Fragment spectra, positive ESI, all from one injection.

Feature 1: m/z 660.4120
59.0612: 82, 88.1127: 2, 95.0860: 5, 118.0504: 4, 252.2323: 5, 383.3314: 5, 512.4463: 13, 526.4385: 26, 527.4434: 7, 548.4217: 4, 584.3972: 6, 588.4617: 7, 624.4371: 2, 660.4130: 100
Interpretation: By mass alone: 95.0860 C7H11+, 59.0612 C2H7N2+. RT = 8.2 min

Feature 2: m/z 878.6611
71.0736: 3, 86.0971: 25 C5H12N+, 104.1075: 5 C5H14NO+, 125.0000: 10 C2H6O4P+, 139.0155: 9 C3H8O4P+, 146.9821: 2, 184.0735: 100, 185.0776: 5, 198.0891: 39 C6H17NO4P+, 820.6184: 3, 878.6665: 9 precursor
Interpretation: Likely formula C51H92NO8P ([M+H]+, ion C51H93NO8P+). (p = 0.84). RT = 8.3 min

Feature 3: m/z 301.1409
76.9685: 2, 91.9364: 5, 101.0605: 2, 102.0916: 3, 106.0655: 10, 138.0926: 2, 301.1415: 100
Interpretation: By mass alone: 138.0926 C8H12NO+, 106.0655 C7H8N+, 101.0605 C5H9O2+. RT = 8.3 min

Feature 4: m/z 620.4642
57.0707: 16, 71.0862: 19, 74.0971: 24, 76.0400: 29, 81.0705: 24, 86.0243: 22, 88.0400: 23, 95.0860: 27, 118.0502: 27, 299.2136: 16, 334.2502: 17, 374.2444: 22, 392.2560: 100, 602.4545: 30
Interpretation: Mass differences fit H2O to 602.4545. Ranked ion formulas (unconfirmed): C33H67NO7P+, score 0.86; C35H62N3O6+, score 0.13. Top candidate: [M+H]+ of C33H66NO7P. Assuming C33H67NO7P+: main product ions: 602.4545 C33H65NO6P+, 392.2560 C19H39NO5P+, 374.2444 C19H37NO4P+, 334.2502 C17H37NO3P+, 118.0502 C4H8NO3+, 95.0860 C7H11+, 88.0400 C3H6NO2+, 86.0243 C3H4NO2+, 81.0705 C6H9+, 76.0400 C2H6NO2+, 74.0971 C4H12N+, 71.0862 C5H11+, 57.0707 C4H9+. RT = 8.3 min

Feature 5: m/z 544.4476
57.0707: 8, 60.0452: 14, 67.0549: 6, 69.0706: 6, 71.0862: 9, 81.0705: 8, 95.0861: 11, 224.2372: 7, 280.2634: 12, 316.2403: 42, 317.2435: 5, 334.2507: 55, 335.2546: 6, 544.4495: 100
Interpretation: By mass alone: 95.0861 C7H11+, 81.0705 C6H9+, 71.0862 C5H11+, 69.0706 C5H9+, 67.0549 C5H7+, 60.0452 C2H6NO+, 57.0707 C4H9+. Ranked ion formulas (unconfirmed): C33H58N3O3+, score 0.46. RT = 8.5 min

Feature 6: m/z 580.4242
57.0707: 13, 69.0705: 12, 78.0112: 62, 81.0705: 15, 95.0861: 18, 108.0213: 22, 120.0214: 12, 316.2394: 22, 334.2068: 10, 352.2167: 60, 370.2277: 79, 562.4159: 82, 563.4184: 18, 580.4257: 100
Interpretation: Mass differences fit H2O to 562.4159. By mass alone: 95.0861 C7H11+, 81.0705 C6H9+, 69.0705 C5H9+, 57.0707 C4H9+. RT = 8.5 min

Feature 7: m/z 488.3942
57.0707: 45 C4H9+, 67.0550: 3, 109.1015: 10 C8H13+, 127.1119: 44 C8H15O+, 327.2530: 100 C19H35O4+ (C8H19NO2 lost), 328.2560: 14
Interpretation: Tentative composition C27H54NO6+. RT = 8.5 min

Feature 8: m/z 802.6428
59.0613: 4, 60.0815: 3, 86.0971: 15 C5H12N+, 95.0859: 2, 104.1076: 2, 125.0001: 9 C2H6O4P+, 184.0735: 100, 185.0773: 4, 369.3499: 2, 744.5903: 17 C42H83NO7P+ (C2H6N2 lost), 745.5925: 5
Interpretation: Tentatively the lipid SM 39:3;O3 (C44H85N2O7P, [M+NH4]+). (p = 0.61). RT = 8.5 min

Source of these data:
Organism or sample type: Homo sapiens
Material: plasma
Extract: chloroform/methanol (2:1)
Dataset: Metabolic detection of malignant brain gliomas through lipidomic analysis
